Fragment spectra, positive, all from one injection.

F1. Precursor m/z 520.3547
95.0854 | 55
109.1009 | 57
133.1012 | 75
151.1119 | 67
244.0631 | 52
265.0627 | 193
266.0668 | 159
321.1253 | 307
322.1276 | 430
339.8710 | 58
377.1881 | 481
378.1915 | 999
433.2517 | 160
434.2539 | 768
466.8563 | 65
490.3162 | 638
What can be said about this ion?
Fragments with one fitting formula: 151.1119 C10H15O+, 133.1012 C10H13+, 109.1009 C8H13+, 95.0854 C7H11+. Observed at 12.0 min.

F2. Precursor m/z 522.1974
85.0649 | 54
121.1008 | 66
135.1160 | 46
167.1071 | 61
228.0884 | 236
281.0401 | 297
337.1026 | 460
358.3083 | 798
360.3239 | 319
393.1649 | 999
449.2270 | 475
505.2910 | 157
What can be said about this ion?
Fragments with one fitting formula: 167.1071 C10H15O2+, 121.1008 C9H13+, 85.0649 C5H9O+. Observed at 12.3 min.

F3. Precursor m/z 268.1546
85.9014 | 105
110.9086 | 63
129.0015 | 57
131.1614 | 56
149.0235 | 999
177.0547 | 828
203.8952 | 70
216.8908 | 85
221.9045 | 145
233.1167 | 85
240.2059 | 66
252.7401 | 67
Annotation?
Likely formula C14H18O4 ([M+NH4]+, ion C14H22NO4+). Much of the strong signal is not assigned to this ion. Observed at 13.6 min.

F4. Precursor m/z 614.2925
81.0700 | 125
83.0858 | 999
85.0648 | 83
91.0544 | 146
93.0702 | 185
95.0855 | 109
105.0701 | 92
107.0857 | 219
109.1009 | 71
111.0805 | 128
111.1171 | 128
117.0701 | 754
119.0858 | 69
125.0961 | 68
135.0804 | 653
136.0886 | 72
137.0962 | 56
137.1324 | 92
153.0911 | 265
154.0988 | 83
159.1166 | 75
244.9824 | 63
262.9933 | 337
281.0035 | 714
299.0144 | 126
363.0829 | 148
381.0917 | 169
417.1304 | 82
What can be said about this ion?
Formula candidates: C28H44N3O12+, score 0.54. Assuming C28H44N3O12+: main product ions: 299.0144 C10H7N2O9+, 159.1166 C12H15+, 153.0911 C9H13O2+, 137.1324 C10H17+, 137.0962 C9H13O+, 135.0804 C9H11O+, 125.0961 C8H13O+, 119.0858 C9H11+, 117.0701 C9H9+, 111.1171 C8H15+, 111.0805 C7H11O+, 109.1009 C8H13+, 107.0857 C8H11+, 105.0701 C8H9+, 95.0855 C7H11+, 93.0702 C7H9+, 91.0544 C7H7+, 85.0648 C5H9O+, 83.0858 C6H11+, 81.0700 C6H9+. Observed at 12.2 min.

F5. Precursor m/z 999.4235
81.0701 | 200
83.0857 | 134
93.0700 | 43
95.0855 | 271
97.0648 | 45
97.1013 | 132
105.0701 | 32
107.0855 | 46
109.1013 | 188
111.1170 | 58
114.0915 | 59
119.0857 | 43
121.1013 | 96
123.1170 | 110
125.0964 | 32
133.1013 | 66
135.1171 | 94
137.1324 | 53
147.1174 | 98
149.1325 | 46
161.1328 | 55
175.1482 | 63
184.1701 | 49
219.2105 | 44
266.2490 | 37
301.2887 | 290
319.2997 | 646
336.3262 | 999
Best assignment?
Fragments with one fitting formula: 161.1328 C12H17+, 137.1324 C10H17+, 135.1171 C10H15+, 133.1013 C10H13+, 123.1170 C9H15+, 121.1013 C9H13+, 114.0915 C6H12NO+, 111.1170 C8H15+, 109.1013 C8H13+, 97.1013 C7H13+, 95.0855 C7H11+, 83.0857 C6H11+, 81.0701 C6H9+. Observed at 12.3 min.

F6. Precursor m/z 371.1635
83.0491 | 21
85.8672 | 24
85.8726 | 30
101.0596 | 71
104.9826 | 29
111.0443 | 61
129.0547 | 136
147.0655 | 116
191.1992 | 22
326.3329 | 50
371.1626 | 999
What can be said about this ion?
Formula candidates: C17H27N2O5S+, score 0.30. Fragments with one fitting formula: 147.0655 C6H11O4+, 129.0547 C6H9O3+, 111.0443 C6H7O2+, 101.0596 C5H9O2+, 83.0491 C5H7O+. Observed at 12.2 min.

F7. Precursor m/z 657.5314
79.0545 | 105 (C6H7+)
81.0701 | 204 (C6H9+)
83.0858 | 124 (C6H11+)
85.1013 | 129 (C6H13+)
93.0701 | 166 (C7H9+)
95.0857 | 290 (C7H11+)
97.1013 | 133 (C7H13+)
99.0804 | 100 (C6H11O+)
107.0856 | 127 (C8H11+)
109.1014 | 138 (C8H13+)
113.0962 | 322 (C7H13O+)
119.0856 | 140 (C9H11+)
121.1013 | 257 (C9H13+)
139.1118 | 247 (C9H15O+)
147.1174 | 142 (C11H15+)
151.1120 | 118 (C10H15O+)
155.1067 | 109 (C9H15O2+)
165.1280 | 264 (C11H17O+)
185.1176 | 122 (C10H17O3+)
197.1538 | 108 (C12H21O2+)
217.1437 | 178 (C11H21O4+)
245.2265 | 94 (C18H29+)
259.2057 | 99 (C18H27O+)
263.2372 | 122 (C18H31O+)
277.2165 | 991 (C18H29O2+)
295.2272 | 669 (C18H31O3+)
309.2428 | 999 (C19H33O3+)
327.2545 | 118
What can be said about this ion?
Tentative composition C38H73O8+. Observed at 12.2 min.

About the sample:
Source given for the study: environmental samples
MS platform: Q Exactive
Preparation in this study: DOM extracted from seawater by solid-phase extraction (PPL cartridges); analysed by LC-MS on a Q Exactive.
Method: Q Exactive LC-MS
Setting: coral reef
Extract: solid-phase extraction (PPL)
Material: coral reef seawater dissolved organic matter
Study: DOM - Curacao Coral Reef
Tags: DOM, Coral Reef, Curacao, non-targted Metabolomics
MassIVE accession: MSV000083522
